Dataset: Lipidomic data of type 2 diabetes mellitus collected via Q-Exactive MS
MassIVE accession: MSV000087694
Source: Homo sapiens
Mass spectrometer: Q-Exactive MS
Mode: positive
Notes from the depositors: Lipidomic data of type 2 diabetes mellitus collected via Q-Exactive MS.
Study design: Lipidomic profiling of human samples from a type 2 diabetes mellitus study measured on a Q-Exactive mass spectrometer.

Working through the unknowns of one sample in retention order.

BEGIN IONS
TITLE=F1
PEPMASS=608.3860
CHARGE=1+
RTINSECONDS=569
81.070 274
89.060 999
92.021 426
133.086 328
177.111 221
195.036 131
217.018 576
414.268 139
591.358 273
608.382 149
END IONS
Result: Likely HO-PEG13-OH, OCCOCCOCCOCCOCCOCCOCCOCCOCCOCCOCCOCCOCCO or a close isomer (C26H54O14, [M+NH4]+). Estimated probability 0.80.
Possible structures for C26H54O14 [M+NH4]+ (probability): HO-PEG13-OH, OCCOCCOCCOCCOCCOCCOCCOCCOCCOCCOCCOCCOCCO, p=43%; none of these, p=57%

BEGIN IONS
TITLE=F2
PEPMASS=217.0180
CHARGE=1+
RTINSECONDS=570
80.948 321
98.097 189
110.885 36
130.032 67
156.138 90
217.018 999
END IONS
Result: Likely inorganic or metal-containing ion. This scan alone may not settle the call. Estimated probability 0.78.

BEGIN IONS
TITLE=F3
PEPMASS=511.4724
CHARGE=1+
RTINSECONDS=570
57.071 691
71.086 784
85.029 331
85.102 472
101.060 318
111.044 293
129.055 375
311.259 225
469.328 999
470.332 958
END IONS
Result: Ion formula C32H63O4+; adduct and structure open. Estimated probability 0.99.
